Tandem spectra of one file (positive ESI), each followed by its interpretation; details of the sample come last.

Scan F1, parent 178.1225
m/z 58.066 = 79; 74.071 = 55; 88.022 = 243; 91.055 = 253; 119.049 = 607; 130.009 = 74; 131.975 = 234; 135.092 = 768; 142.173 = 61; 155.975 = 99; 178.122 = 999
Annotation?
Likely formula C11H15NO ([M+H]+, ion C11H16NO+). It comes off at 64 s.

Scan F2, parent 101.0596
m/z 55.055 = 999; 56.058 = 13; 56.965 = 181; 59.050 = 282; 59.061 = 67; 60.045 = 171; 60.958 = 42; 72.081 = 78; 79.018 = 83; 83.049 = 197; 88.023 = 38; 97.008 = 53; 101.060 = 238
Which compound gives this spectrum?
Tentatively 5-valerolactone, O=C1CCCCO1 or a related isomer (C5H8O2, [M+H]+). It comes off at 160 s.
Fragment ions: 55.055 C4H7+; 59.050 C3H7O+; 83.049 C5H7O+; 101.060 precursor
Ranked candidates for C5H8O2 [M+H]+: 5-valerolactone, O=C1CCCCO1 0.32; Gamma-Valerolactone, CC1CCC(=O)O1 0.05; other 0.63

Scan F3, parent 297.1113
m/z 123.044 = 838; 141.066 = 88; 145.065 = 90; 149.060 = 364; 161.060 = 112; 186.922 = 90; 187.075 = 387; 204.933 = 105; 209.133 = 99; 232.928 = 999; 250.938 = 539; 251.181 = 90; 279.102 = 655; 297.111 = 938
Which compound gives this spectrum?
Likely formula C18H16O4 ([M+H]+, ion C18H17O4+). It comes off at 161 s.
Fragment ions: 123.044 C7H7O2+; 145.065 C10H9O+; 149.060 C9H9O2+; 161.060 C10H9O2+; 187.075 C12H11O2+; 209.133 C16H17+; 279.102 C18H15O3+; 297.111 precursor

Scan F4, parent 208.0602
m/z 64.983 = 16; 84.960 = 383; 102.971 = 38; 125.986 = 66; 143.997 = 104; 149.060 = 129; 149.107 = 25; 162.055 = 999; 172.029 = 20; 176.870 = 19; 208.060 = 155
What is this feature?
Likely formula C10H9NO4 ([M+H]+, ion C10H10NO4+). It comes off at 90 s.
Fragment ions: 149.060 C9H9O2+; 162.055 C9H8NO2+; 208.060 precursor

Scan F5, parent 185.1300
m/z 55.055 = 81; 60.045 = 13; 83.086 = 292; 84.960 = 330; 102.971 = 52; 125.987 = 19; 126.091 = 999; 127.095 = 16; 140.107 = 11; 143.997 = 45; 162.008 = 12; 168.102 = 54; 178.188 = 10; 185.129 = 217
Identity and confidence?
Likely formula C9H16N2O2 ([M+H]+, ion C9H17N2O2+). It comes off at 101 s.
Fragment ions: 55.055 C4H7+; 83.086 C6H11+; 126.091 C7H12NO+; 168.102 C9H14NO2+; 185.129 precursor

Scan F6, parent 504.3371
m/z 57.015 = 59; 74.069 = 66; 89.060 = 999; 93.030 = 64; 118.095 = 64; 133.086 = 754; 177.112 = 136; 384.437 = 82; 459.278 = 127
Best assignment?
Tentatively CCOCCOCCOCCOCCOCCOCCOCCOCCOCCOCCO (C22H46O11, [M+NH4]+). It comes off at 165 s.
Fragment ions: 89.060 C4H9O2+; 133.086 C6H13O3+; 177.112 C8H17O4+
Ranked candidates for C22H46O11 [M+NH4]+: CCOCCOCCOCCOCCOCCOCCOCCOCCOCCOCCO 0.62; OCCOCCOCCOCCOCCCCOCCOCCOCCOCCOCCO 0.03; other 0.35

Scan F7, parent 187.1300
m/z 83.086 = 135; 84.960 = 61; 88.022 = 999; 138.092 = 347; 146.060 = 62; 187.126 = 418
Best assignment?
No confident match or formula. It comes off at 138 s.

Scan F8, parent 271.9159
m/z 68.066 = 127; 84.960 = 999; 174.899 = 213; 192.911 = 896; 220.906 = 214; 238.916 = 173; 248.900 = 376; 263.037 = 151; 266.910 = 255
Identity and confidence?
Reads as inorganic or metal-containing ion. It comes off at 100 s.

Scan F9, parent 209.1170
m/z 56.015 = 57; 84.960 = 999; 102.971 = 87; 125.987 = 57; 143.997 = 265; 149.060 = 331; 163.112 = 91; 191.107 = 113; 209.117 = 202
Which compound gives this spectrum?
Composition C12H17O3+; not identified further. A better scan would help confirm this. Some main peaks are unassigned, so the spectrum may be mixed. It comes off at 158 s.

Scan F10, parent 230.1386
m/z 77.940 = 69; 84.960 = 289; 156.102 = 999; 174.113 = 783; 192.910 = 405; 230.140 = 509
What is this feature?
Best ion formula, uncertain: C11H20NO4+. This ion alone may not settle the call. It comes off at 126 s.
Fragment ions: 156.102 C8H14NO2+; 174.113 C8H16NO3+; 230.140 precursor

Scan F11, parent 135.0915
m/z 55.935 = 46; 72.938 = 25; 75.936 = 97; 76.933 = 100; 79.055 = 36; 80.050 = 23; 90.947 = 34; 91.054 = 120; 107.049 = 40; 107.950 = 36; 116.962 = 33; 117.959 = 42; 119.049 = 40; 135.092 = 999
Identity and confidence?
Composition C8H11N2+; not identified further. It comes off at 32 s.

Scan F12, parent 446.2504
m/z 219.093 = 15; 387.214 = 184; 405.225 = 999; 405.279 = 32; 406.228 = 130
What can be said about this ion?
Best ion formula, uncertain: C23H37NNaO6+. This ion alone may not settle the call. It comes off at 144 s.
Fragment ions: 387.214 C21H32NaO5+; 405.225 C21H34NaO6+

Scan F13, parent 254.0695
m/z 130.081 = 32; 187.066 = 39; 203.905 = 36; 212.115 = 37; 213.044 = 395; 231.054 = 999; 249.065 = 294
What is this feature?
Reads as metal adduct ion. It comes off at 164 s.

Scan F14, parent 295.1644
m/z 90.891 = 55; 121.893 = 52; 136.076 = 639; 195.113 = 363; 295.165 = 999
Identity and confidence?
Likely formula C15H22N2O4 ([M+H]+, ion C15H23N2O4+). Class: Carboxylic acids and derivatives. It comes off at 116 s.
Fragment ions: 136.076 C8H10NO+; 195.113 C10H15N2O2+; 295.165 precursor
Ranked candidates for C15H22N2O4 [M+H]+: H-Tyr-Ile-OH, CCC(C)C(NC(=O)C(N)Cc1ccc(O)cc1)C(=O)O 0.14; other 0.86

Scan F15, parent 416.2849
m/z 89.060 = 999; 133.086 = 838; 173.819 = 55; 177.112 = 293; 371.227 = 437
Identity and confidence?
Likely formula C18H38O9 ([M+NH4]+, ion C18H42NO9+). It comes off at 148 s.
Fragment ions: 89.060 C4H9O2+; 133.086 C6H13O3+; 177.112 C8H17O4+; 371.227 C16H35O9+
Ranked candidates for C18H38O9 [M+NH4]+: 3,6,9,12,15,18,21,24-octaoxahexacosan-1-ol, CCOCCOCCOCCOCCOCCOCCOCCOCCO 0.41; other 0.59

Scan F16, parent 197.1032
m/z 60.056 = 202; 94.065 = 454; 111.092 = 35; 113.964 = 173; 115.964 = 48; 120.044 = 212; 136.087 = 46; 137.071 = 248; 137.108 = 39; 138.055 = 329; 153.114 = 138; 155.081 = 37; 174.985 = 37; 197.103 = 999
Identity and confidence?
Best ion formula, uncertain: C8H13N4O2+. It comes off at 33 s.
Fragment ions: 94.065 C6H8N+; 111.092 C6H11N2+; 120.044 C7H6NO+; 136.087 C7H10N3+; 137.071 C7H9N2O+; 138.055 C7H8NO2+; 153.114 C7H13N4+; 155.081 C7H11N2O2+; 197.103 precursor

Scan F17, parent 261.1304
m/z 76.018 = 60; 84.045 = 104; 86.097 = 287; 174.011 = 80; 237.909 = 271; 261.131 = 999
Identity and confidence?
Unknown. It comes off at 52 s.

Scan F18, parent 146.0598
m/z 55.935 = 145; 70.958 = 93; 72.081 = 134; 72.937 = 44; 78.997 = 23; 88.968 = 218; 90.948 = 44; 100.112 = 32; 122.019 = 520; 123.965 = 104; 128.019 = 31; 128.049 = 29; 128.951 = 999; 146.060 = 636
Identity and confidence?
Composition C9H8NO+; not identified further. A better scan would help confirm this. Some main peaks are unassigned, so the spectrum may be mixed. It comes off at 96 s.

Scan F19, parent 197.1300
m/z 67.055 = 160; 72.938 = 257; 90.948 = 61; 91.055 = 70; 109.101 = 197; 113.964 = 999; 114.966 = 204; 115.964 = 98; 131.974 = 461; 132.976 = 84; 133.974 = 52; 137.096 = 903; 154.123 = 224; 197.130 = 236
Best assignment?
By mass alone: 154.123 C9H16NO+, 137.096 C9H13O+, 109.101 C8H13+, 91.055 C7H7+, 67.055 C5H7+. It comes off at 159 s.

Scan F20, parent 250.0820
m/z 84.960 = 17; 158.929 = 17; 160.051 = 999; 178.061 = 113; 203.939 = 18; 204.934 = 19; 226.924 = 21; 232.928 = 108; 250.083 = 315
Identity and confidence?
Likely formula C11H11N3O4 ([M+H]+, ion C11H12N3O4+). It comes off at 50 s.
Fragment ions: 160.051 C8H6N3O+; 178.061 C8H8N3O2+; 250.083 precursor

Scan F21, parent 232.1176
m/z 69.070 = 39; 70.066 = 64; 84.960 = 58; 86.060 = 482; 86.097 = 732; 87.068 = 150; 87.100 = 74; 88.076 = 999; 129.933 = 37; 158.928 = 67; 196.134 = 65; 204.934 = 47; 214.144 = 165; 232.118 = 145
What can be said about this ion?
Composition C10H18NO5+; not identified further. A better scan would help confirm this. It comes off at 154 s.
Fragment ions: 70.066 C4H8N+; 86.060 C4H8NO+; 86.097 C5H12N+; 88.076 C4H10NO+; 232.118 precursor

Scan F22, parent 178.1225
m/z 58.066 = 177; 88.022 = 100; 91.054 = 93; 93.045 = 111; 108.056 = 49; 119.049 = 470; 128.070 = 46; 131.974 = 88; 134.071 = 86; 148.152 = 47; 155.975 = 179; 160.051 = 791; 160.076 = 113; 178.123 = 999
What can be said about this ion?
Likely formula C11H15NO ([M+H]+, ion C11H16NO+). It comes off at 34 s.

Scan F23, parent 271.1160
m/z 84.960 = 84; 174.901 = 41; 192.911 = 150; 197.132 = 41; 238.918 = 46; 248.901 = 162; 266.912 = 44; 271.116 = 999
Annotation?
Reads as inorganic or metal-containing ion. It comes off at 144 s.

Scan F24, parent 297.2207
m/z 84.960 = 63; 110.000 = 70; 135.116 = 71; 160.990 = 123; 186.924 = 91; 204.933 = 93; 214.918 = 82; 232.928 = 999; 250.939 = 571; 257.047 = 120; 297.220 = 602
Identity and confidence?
Reads as inorganic or metal-containing ion. It comes off at 153 s.

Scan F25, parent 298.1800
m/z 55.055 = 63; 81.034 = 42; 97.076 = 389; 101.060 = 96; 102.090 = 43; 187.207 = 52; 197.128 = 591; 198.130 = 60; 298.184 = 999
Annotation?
By mass alone: 101.060 C5H9O2+, 97.076 C5H9N2+, 55.055 C4H7+. It comes off at 123 s.

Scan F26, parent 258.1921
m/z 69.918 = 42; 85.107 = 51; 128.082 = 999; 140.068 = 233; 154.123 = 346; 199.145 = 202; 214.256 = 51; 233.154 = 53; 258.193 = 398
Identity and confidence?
Likely formula C11H23N5O2 ([M+H]+, ion C11H24N5O2+). It comes off at 42 s.
Fragment ions: 128.082 C5H10N3O+; 154.123 C9H16NO+; 199.145 C10H19N2O2+; 258.193 precursor
Ranked candidates for C11H23N5O2 [M+H]+: CC(C)CC(NC(=O)CCCN=C(N)N)C(N)=O (in silico) 0.12; CCC(C)C(NC(=O)CCCN=C(N)N)C(N)=O (in silico) 0.05; other 0.83

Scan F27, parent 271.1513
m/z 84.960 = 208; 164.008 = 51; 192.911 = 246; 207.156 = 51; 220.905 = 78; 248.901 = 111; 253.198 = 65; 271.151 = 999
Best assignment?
Reads as inorganic or metal-containing ion. A better scan would help confirm this. It comes off at 167 s.

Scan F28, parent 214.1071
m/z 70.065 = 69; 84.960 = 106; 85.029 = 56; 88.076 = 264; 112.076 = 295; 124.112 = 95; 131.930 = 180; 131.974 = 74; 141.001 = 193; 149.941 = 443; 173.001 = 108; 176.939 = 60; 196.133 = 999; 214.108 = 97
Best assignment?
Composition C10H16NO4+; not identified further. A better scan would help confirm this. Some main peaks are unassigned, so the spectrum may be mixed. It comes off at 155 s.

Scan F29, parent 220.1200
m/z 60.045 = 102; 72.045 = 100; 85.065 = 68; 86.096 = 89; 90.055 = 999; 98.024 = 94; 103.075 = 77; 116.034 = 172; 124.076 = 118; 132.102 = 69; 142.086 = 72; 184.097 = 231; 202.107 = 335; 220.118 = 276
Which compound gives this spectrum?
Likely formula C9H17NO5 ([M+H]+, ion C9H18NO5+). It comes off at 32 s.
Fragment ions: 60.045 C2H6NO+; 72.045 C3H6NO+; 85.065 C5H9O+; 86.096 C5H12N+; 90.055 C3H8NO2+; 98.024 C4H4NO2+; 103.075 C5H11O2+; 116.034 C4H6NO3+; 124.076 C7H10NO+; 132.102 C6H14NO2+; 142.086 C7H12NO2+; 184.097 C9H14NO3+; 202.107 C9H16NO4+; 220.118 precursor
Ranked candidates for C9H17NO5 [M+H]+: pantothenic acid, CC(C)(CO)C(O)C(=O)NCCC(=O)O 0.27; other 0.73

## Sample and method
Species: Rattus norvegicus
Instrument: Q Exactive
Preparation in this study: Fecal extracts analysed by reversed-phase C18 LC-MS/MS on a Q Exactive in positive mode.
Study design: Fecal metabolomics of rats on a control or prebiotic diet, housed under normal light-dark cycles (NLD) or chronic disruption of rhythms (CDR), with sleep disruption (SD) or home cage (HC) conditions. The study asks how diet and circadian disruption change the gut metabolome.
Treatment: control diet
Setting: chronic disruption of rhythms
Material: feces
Project: ONR Primary - Rat - fecal
